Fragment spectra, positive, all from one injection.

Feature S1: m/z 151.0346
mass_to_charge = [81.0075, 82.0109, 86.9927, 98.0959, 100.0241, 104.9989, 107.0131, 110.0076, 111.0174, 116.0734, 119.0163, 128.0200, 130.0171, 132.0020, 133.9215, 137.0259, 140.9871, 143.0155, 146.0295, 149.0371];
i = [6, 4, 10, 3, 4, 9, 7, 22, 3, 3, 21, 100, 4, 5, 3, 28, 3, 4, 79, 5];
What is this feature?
Probably not a sample metabolite as such: magnesium adduct ion, MgC5H7N2O2+. (p = 0.56). Eluted at 0.3 min.

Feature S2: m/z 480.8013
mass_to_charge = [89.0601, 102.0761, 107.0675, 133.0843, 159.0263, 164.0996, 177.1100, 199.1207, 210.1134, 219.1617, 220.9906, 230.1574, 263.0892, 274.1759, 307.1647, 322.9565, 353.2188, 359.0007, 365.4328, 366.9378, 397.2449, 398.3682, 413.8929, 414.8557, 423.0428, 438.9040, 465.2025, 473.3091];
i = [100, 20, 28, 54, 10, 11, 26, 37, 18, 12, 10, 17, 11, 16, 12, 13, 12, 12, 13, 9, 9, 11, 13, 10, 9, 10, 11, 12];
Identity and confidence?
By mass alone: 89.0601 C4H9O2+. No formula scored well. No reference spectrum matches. Eluted at 3.3 min.

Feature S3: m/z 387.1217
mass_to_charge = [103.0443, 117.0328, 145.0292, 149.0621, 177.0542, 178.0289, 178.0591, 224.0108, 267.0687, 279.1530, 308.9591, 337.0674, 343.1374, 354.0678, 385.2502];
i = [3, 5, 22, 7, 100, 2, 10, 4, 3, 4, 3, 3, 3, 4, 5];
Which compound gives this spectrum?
Tentative formulas, best first: C16H23N2O7S+ (77% of fragment height). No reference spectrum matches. Eluted at 1.6 min.

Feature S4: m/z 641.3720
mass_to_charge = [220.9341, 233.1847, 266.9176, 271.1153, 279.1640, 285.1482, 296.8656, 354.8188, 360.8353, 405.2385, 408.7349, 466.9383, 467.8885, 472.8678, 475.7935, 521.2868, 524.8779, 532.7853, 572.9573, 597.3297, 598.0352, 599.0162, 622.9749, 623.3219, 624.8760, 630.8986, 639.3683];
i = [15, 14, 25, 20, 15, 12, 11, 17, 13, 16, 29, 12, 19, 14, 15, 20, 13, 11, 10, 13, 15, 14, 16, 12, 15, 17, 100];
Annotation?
Best ion formula, uncertain: C32H58KO10+. This ion alone may not settle the call. Eluted at 9.5 min.

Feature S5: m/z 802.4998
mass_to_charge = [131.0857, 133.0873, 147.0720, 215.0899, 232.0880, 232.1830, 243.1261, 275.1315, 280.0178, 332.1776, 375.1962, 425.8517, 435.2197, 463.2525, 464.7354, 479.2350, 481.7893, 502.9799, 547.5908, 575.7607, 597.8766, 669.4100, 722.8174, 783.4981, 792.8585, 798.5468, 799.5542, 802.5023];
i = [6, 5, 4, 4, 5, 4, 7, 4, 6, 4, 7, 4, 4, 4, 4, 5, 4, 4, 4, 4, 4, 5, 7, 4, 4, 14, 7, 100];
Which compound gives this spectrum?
By mass alone: 131.0857 C10H11+. No formula scored well. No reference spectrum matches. Eluted at 7.9 min.

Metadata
Sample origin: Citrus sinensis
Mass spectrometer: maXis 4G
Study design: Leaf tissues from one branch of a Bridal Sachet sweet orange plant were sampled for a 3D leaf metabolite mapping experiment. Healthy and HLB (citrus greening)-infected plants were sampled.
Material: leaf
Extract: ethanol (100%)
Title: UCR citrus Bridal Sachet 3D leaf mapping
